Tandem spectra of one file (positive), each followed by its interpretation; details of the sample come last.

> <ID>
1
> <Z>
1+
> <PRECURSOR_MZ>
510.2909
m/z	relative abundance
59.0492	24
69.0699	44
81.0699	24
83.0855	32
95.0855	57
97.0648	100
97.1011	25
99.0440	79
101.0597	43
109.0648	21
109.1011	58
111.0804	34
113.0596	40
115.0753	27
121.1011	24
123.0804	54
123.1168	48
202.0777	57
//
Ranked ion formulas (unconfirmed): C23H44NO11+ (100% of fragment height). If right, neutral C23H40O11, [M+NH4]+. Assuming C23H44NO11+: fragments: 115.0753 C6H11O2+, 113.0596 C6H9O2+, 111.0804 C7H11O+, 109.1011 C8H13+, 109.0648 C7H9O+, 101.0597 C5H9O2+, 99.0440 C5H7O2+, 97.1011 C7H13+, 97.0648 C6H9O+, 95.0855 C7H11+, 83.0855 C6H11+, 81.0699 C6H9+, 69.0699 C5H9+, 59.0492 C3H7O+. Elutes at 12.2 min.

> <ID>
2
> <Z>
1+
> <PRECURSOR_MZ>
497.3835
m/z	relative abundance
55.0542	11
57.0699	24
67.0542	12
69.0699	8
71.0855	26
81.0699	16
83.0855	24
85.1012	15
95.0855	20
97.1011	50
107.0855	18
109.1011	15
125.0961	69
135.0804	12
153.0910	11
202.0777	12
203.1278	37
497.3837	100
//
Tentative composition C29H53O6+. Estimated probability 0.80. Elutes at 12.1 min.
Annotated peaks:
55.0542 C4H7+
57.0699 C4H9+
67.0542 C5H7+
69.0699 C5H9+
71.0855 C5H11+
81.0699 C6H9+
83.0855 C6H11+
85.1012 C6H13+
95.0855 C7H11+
97.1011 C7H13+
107.0855 C8H11+
109.1011 C8H13+
135.0804 C9H11O+
153.0910 C9H13O2+
203.1278 C10H19O4+
497.3837 C29H53O6+ precursor

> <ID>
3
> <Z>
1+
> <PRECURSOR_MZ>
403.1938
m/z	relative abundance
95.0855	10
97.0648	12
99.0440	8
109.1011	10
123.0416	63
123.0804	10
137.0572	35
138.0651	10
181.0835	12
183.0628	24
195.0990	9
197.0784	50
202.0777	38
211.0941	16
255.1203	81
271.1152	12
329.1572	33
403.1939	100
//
Tentative composition C17H32NaO9+. Estimated probability 0.64. Elutes at 12.5 min.
Annotated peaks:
95.0855 C7H11+
97.0648 C6H9O+
99.0440 C5H7O2+
109.1011 C8H13+
123.0416 C5H8NaO2+
137.0572 C6H10NaO2+
181.0835 C8H14NaO3+
183.0628 C7H12NaO4+
195.0990 C9H16NaO3+
197.0784 C8H14NaO4+
211.0941 C9H16NaO4+
255.1203 C11H20NaO5+
271.1152 C11H20NaO6+
329.1572 C14H26NaO7+ loss of C3H6O2
403.1939 C17H32NaO9+ precursor

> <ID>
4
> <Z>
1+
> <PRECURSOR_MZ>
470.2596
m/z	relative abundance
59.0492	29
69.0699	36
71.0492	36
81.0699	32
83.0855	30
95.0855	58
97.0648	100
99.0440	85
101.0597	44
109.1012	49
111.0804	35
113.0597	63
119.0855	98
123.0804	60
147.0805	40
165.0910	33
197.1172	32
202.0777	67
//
C20H40NO11+; most likely C20H36O11 as [M+NH4]+. No structure assigned. Estimated probability 0.86. Elutes at 12.3 min.
Annotated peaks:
59.0492 C3H7O+
69.0699 C5H9+
71.0492 C4H7O+
81.0699 C6H9+
83.0855 C6H11+
95.0855 C7H11+
97.0648 C6H9O+
99.0440 C5H7O2+
101.0597 C5H9O2+
109.1012 C8H13+
111.0804 C7H11O+
113.0597 C6H9O2+
119.0855 C9H11+
147.0805 C10H11O+
165.0910 C10H13O2+
197.1172 C11H17O3+

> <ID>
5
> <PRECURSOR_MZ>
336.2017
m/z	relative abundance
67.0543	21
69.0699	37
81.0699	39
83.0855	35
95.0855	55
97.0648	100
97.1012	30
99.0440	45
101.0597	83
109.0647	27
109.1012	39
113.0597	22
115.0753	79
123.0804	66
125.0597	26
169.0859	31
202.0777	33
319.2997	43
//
C15H30NO7+; most likely C15H26O7 as [M+NH4]+. No structure assigned. Estimated probability 0.85. Elutes at 12.4 min.
Annotated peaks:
67.0543 C5H7+
69.0699 C5H9+
81.0699 C6H9+
83.0855 C6H11+
95.0855 C7H11+
97.0648 C6H9O+
97.1012 C7H13+
99.0440 C5H7O2+
101.0597 C5H9O2+
109.0647 C7H9O+
109.1012 C8H13+
113.0597 C6H9O2+
115.0753 C6H11O2+
125.0597 C7H9O2+
169.0859 C9H13O3+

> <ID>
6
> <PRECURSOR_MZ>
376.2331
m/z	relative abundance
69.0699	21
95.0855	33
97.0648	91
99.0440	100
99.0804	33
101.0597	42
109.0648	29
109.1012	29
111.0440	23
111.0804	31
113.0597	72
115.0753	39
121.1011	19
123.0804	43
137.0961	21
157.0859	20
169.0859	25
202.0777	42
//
Tentative composition C18H34NO7+. Estimated probability 0.90. Elutes at 12.4 min.
Candidates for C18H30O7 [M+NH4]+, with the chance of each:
COC(=O)C=C(C)C(O)C1OCC(CC=CC(C)C(C)O)C(O)C1O 0.14
COC(=O)C=C(C)CC1OCC(O)(CC=CC(C)C(C)O)C(O)C1O 0.03
none of these 0.83
Annotated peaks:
69.0699 C5H9+
95.0855 C7H11+
97.0648 C6H9O+
99.0440 C5H7O2+
99.0804 C6H11O+
101.0597 C5H9O2+
109.0648 C7H9O+
109.1012 C8H13+
111.0440 C6H7O2+
111.0804 C7H11O+
113.0597 C6H9O2+
115.0753 C6H11O2+
157.0859 C8H13O3+
169.0859 C9H13O3+

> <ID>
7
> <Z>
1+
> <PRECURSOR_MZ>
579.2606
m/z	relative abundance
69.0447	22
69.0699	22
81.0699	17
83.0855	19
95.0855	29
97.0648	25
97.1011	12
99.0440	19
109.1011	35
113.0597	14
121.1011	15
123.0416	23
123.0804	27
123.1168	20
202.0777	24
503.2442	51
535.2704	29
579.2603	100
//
Ranked ion formulas (unconfirmed): C21H43N2O16+ (91% of fragment height); C34H35N4O5+ (91% of fragment height). Assuming C21H43N2O16+: fragments: 535.2704 C20H43N2O14+, 503.2442 C19H39N2O13+, 113.0597 C6H9O2+, 109.1011 C8H13+, 99.0440 C5H7O2+, 97.1011 C7H13+, 97.0648 C6H9O+, 95.0855 C7H11+, 83.0855 C6H11+, 81.0699 C6H9+, 69.0699 C5H9+, 69.0447 C3H5N2+. Precursor loses CO2 to 535.2704. Elutes at 12.2 min.

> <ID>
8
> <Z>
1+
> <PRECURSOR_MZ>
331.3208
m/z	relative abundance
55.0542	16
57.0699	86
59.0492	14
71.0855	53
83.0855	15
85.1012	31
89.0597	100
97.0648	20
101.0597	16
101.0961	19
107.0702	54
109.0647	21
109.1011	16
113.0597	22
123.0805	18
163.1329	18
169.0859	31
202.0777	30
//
C20H43O3+; most likely C20H42O3 as [M+H]+. No structure assigned. Estimated probability 0.88. Elutes at 12.3 min.
Candidates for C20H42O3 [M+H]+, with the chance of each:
1-[2-(2-butoxyethoxy)ethoxy]dodecane, CCCCCCCCCCCCOCCOCCOCCCC 0.18
none of these 0.82
Annotated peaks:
55.0542 C4H7+
57.0699 C4H9+
59.0492 C3H7O+
71.0855 C5H11+
83.0855 C6H11+
85.1012 C6H13+
97.0648 C6H9O+
101.0597 C5H9O2+
101.0961 C6H13O+
107.0702 C4H11O3+
109.1011 C8H13+
163.1329 C8H19O3+

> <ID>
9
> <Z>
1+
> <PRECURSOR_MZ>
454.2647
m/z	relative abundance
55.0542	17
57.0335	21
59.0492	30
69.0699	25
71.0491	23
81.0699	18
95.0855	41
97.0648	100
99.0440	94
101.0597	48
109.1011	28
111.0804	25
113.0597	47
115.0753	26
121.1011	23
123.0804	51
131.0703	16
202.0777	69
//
C20H40NO10+; most likely C20H36O10 as [M+NH4]+. No structure assigned. Estimated probability 0.85. Elutes at 12.3 min.
Annotated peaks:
55.0542 C4H7+
57.0335 C3H5O+
59.0492 C3H7O+
69.0699 C5H9+
71.0491 C4H7O+
81.0699 C6H9+
95.0855 C7H11+
97.0648 C6H9O+
99.0440 C5H7O2+
101.0597 C5H9O2+
109.1011 C8H13+
111.0804 C7H11O+
113.0597 C6H9O2+
115.0753 C6H11O2+
131.0703 C6H11O3+

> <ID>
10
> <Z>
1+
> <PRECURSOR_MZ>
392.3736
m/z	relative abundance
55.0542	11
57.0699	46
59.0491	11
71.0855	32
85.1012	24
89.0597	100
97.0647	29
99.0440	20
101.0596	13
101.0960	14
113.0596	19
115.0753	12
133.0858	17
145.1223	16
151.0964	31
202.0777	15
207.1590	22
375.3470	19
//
Tentatively 1-[2-[2-(2-butoxyethoxy)ethoxy]ethoxy]dodecane, CCCCCCCCCCCCOCCOCCOCCOCCCC or a related isomer (C22H46O4, [M+NH4]+). Class: Organooxygen compounds. Estimated probability 0.62. Elutes at 12.2 min.
Candidates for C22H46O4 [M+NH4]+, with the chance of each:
1-[2-[2-(2-butoxyethoxy)ethoxy]ethoxy]dodecane, CCCCCCCCCCCCOCCOCCOCCOCCCC 0.62
none of these 0.38
Annotated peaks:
55.0542 C4H7+
57.0699 C4H9+
59.0491 C3H7O+
71.0855 C5H11+
85.1012 C6H13+
97.0647 C6H9O+
99.0440 C5H7O2+
101.0596 C5H9O2+
101.0960 C6H13O+
113.0596 C6H9O2+
115.0753 C6H11O2+
145.1223 C8H17O2+
151.0964 C6H15O4+
207.1590 C10H23O4+
375.3470 C22H47O4+ loss of NH3

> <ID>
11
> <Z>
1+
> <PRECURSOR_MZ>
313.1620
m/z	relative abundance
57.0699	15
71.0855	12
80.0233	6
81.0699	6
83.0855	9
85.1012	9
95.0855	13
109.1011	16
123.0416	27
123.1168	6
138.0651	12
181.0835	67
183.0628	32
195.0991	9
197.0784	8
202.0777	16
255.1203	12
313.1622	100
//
C14H26NaO6+; most likely C14H26O6 as [M+Na]+. No structure assigned. Estimated probability 0.79. Elutes at 12.4 min.
Annotated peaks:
57.0699 C4H9+
71.0855 C5H11+
81.0699 C6H9+
83.0855 C6H11+
85.1012 C6H13+
95.0855 C7H11+
109.1011 C8H13+
123.0416 C5H8NaO2+
181.0835 C8H14NaO3+
183.0628 C7H12NaO4+
195.0991 C9H16NaO3+
197.0784 C8H14NaO4+
255.1203 C11H20NaO5+ loss of C3H6O
313.1622 C14H26NaO6+ precursor

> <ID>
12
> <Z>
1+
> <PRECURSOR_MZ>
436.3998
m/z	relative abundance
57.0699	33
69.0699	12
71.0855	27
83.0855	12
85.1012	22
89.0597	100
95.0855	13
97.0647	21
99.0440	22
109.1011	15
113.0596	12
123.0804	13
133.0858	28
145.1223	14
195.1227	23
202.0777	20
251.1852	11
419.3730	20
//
Tentatively 2-[2-[2-(2-hexadecoxyethoxy)ethoxy]ethoxy]ethanol, CCCCCCCCCCCCCCCCOCCOCCOCCOCCO or a related isomer (C24H50O5, [M+NH4]+). Estimated probability 0.52. Elutes at 12.0 min.
Candidates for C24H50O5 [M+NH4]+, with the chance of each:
2-[2-[2-(2-hexadecoxyethoxy)ethoxy]ethoxy]ethanol, CCCCCCCCCCCCCCCCOCCOCCOCCOCCO 0.43
none of these 0.57
Annotated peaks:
57.0699 C4H9+
69.0699 C5H9+
71.0855 C5H11+
83.0855 C6H11+
85.1012 C6H13+
95.0855 C7H11+
97.0647 C6H9O+
99.0440 C5H7O2+
109.1011 C8H13+
113.0596 C6H9O2+
145.1223 C8H17O2+
195.1227 C8H19O5+
251.1852 C12H27O5+
419.3730 C24H51O5+ loss of NH3

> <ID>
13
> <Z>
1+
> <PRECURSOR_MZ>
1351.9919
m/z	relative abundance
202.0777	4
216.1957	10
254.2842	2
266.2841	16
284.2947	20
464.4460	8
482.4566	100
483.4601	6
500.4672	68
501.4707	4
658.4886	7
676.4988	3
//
C72H139N2O20+; most likely C36H69NO10 as [2M+H]+. No structure assigned. Another ion of the same compound would help confirm this. Estimated probability 0.85. Elutes at 12.2 min.
Annotated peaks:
216.1957 C12H26NO2+
266.2841 C18H36N+
284.2947 C18H38NO+
464.4460 C30H58NO2+
482.4566 C30H60NO3+
500.4672 C30H62NO4+

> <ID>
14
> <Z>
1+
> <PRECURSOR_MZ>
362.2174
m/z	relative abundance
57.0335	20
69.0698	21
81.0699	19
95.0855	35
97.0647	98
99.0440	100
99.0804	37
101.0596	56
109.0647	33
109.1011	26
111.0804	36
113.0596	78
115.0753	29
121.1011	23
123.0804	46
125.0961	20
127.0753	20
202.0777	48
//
C17H32NO7+; most likely C17H28O7 as [M+NH4]+. No structure assigned. Estimated probability 0.86. Elutes at 12.3 min.
Annotated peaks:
57.0335 C3H5O+
69.0698 C5H9+
81.0699 C6H9+
95.0855 C7H11+
97.0647 C6H9O+
99.0440 C5H7O2+
99.0804 C6H11O+
101.0596 C5H9O2+
109.0647 C7H9O+
109.1011 C8H13+
111.0804 C7H11O+
113.0596 C6H9O2+
115.0753 C6H11O2+
127.0753 C7H11O2+

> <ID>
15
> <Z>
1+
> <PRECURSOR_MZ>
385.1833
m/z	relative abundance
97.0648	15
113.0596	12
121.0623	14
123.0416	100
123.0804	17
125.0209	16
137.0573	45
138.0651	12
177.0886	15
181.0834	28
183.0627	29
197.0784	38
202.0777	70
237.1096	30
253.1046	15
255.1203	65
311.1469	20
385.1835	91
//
Tentative composition C17H30NaO8+. Estimated probability 0.62. Elutes at 12.4 min.
Annotated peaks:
97.0648 C6H9O+
113.0596 C6H9O2+
121.0623 C6H10NaO+
123.0416 C5H8NaO2+
125.0209 C4H6NaO3+
137.0573 C6H10NaO2+
177.0886 C9H14NaO2+
181.0834 C8H14NaO3+
183.0627 C7H12NaO4+
197.0784 C8H14NaO4+
237.1096 C11H18NaO4+
253.1046 C11H18NaO5+
255.1203 C11H20NaO5+
311.1469 C14H24NaO6+ loss of C3H6O2
385.1835 C17H30NaO8+ precursor

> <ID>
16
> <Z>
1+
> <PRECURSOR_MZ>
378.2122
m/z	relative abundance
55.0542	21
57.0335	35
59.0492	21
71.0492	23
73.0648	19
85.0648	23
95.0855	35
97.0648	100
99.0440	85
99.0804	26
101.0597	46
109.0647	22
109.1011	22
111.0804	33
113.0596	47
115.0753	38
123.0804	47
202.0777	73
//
C17H32NO8+; most likely C17H28O8 as [M+NH4]+. No structure assigned. Estimated probability 0.86. Elutes at 12.3 min.
Candidates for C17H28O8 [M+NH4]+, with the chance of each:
C(OCC(COCC1CO1)(COCC1CO1)COCC1CO1)C1CO1 0.13
none of these 0.87
Annotated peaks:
55.0542 C4H7+
57.0335 C3H5O+
59.0492 C3H7O+
71.0492 C4H7O+
73.0648 C4H9O+
85.0648 C5H9O+
95.0855 C7H11+
97.0648 C6H9O+
99.0440 C5H7O2+
99.0804 C6H11O+
101.0597 C5H9O2+
109.0647 C7H9O+
109.1011 C8H13+
111.0804 C7H11O+
113.0596 C6H9O2+
115.0753 C6H11O2+

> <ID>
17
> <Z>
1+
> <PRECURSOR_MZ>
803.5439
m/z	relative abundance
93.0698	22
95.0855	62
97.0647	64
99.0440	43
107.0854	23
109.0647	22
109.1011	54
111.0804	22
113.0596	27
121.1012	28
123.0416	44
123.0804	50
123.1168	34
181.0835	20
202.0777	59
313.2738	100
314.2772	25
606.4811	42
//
Tentative composition C48H76NaO8+. Another ion of the same compound would help confirm this. Estimated probability 0.53. Elutes at 12.0 min.
Annotated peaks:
93.0698 C7H9+
95.0855 C7H11+
97.0647 C6H9O+
99.0440 C5H7O2+
107.0854 C8H11+
109.0647 C7H9O+
109.1011 C8H13+
111.0804 C7H11O+
113.0596 C6H9O2+
123.0416 C5H8NaO2+
181.0835 C8H14NaO3+
313.2738 C19H37O3+

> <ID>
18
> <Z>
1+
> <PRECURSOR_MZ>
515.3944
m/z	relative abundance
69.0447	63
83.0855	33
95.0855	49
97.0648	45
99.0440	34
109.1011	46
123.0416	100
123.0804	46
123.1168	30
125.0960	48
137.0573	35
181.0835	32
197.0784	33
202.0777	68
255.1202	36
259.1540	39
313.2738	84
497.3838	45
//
C29H55O7+; most likely C29H54O7 as [M+H]+. No structure assigned. Class: Glycerolipids. A better scan would help confirm this. Estimated probability 0.90. Elutes at 12.1 min.
Annotated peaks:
83.0855 C6H11+
95.0855 C7H11+
97.0648 C6H9O+
99.0440 C5H7O2+
109.1011 C8H13+
259.1540 C13H23O5+
313.2738 C19H37O3+
497.3838 C29H53O6+ loss of H2O

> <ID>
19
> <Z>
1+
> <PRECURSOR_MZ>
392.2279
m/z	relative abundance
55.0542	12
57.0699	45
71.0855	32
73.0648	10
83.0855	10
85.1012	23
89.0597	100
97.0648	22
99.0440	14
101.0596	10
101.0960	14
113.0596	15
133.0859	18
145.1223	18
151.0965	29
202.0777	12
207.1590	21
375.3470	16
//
C18H34NO8+; most likely C18H30O8 as [M+NH4]+. No structure assigned. Estimated probability 0.79. Elutes at 12.1 min.
Annotated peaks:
55.0542 C4H7+
57.0699 C4H9+
71.0855 C5H11+
73.0648 C4H9O+
83.0855 C6H11+
85.1012 C6H13+
89.0597 C4H9O2+
97.0648 C6H9O+
99.0440 C5H7O2+
101.0596 C5H9O2+
101.0960 C6H13O+
113.0596 C6H9O2+
133.0859 C6H13O3+
145.1223 C8H17O2+
151.0965 C6H15O4+
207.1590 C10H23O4+

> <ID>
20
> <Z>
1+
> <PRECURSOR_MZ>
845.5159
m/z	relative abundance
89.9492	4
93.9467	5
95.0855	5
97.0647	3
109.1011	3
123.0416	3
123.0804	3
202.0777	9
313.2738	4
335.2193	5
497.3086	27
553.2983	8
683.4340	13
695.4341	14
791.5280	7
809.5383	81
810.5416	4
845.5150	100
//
Precursor loses HCl to 809.5383. Fragments with one fitting formula: 95.0855 C7H11+. Elutes at 12.1 min.

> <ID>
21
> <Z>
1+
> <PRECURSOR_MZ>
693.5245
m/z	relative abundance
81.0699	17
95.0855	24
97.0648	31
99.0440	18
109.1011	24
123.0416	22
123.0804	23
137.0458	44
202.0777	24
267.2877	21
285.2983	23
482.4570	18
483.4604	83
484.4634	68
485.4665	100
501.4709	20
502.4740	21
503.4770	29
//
Fragments with one fitting formula: 137.0458 C5H5N4O+, 109.1011 C8H13+, 99.0440 C5H7O2+, 97.0648 C6H9O+, 95.0855 C7H11+, 81.0699 C6H9+. Elutes at 12.4 min.

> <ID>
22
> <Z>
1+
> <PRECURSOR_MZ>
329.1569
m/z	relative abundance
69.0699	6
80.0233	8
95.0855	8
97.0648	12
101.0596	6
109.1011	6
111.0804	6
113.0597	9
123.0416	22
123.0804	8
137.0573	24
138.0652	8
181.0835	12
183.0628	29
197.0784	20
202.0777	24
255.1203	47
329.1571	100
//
C14H26NaO7+; most likely C14H26O7 as [M+Na]+. No structure assigned. Estimated probability 0.81. Elutes at 12.2 min.
Annotated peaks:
69.0699 C5H9+
95.0855 C7H11+
97.0648 C6H9O+
101.0596 C5H9O2+
109.1011 C8H13+
111.0804 C7H11O+
113.0597 C6H9O2+
123.0416 C5H8NaO2+
137.0573 C6H10NaO2+
181.0835 C8H14NaO3+
183.0628 C7H12NaO4+
197.0784 C8H14NaO4+
255.1203 C11H20NaO5+ loss of C3H6O2
329.1571 C14H26NaO7+ precursor

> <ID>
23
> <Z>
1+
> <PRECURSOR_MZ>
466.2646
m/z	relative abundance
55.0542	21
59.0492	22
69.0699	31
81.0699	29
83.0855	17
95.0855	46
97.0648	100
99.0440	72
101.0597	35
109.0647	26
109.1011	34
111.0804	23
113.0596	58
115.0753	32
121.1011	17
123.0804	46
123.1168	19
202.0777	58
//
C21H40NO10+; most likely C21H36O10 as [M+NH4]+. No structure assigned. Estimated probability 0.76. Elutes at 12.2 min.
Annotated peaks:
55.0542 C4H7+
59.0492 C3H7O+
69.0699 C5H9+
81.0699 C6H9+
83.0855 C6H11+
95.0855 C7H11+
97.0648 C6H9O+
99.0440 C5H7O2+
101.0597 C5H9O2+
109.0647 C7H9O+
109.1011 C8H13+
111.0804 C7H11O+
113.0596 C6H9O2+
115.0753 C6H11O2+

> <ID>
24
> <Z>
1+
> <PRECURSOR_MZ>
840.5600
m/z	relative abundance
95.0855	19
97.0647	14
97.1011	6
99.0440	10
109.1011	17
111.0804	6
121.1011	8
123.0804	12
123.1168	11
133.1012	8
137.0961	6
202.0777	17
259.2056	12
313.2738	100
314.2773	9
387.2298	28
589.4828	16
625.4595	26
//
Fragments with one fitting formula: 133.1012 C10H13+, 111.0804 C7H11O+, 109.1011 C8H13+, 99.0440 C5H7O2+, 97.1011 C7H13+, 97.0647 C6H9O+, 95.0855 C7H11+. Elutes at 12.1 min.

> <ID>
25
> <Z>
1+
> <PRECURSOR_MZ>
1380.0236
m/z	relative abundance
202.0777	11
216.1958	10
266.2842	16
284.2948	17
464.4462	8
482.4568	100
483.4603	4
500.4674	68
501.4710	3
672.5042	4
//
Tentatively the lipid HexCer 31:1;O4 (C37H71NO10, [2M+H]+). Another ion of the same compound would help confirm this. Estimated probability 0.66. Elutes at 12.4 min.
Annotated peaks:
216.1958 C12H26NO2+
266.2842 C18H36N+
284.2948 C18H38NO+
464.4462 C30H58NO2+
482.4568 C30H60NO3+
500.4674 C30H62NO4+

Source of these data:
Source given for the study: environmental samples
Preparation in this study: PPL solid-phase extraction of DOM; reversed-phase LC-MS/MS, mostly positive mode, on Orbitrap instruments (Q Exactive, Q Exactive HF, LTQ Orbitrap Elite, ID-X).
Extract: PPL solid-phase extraction
Material: algae extract
Method: laboratory 19
Project: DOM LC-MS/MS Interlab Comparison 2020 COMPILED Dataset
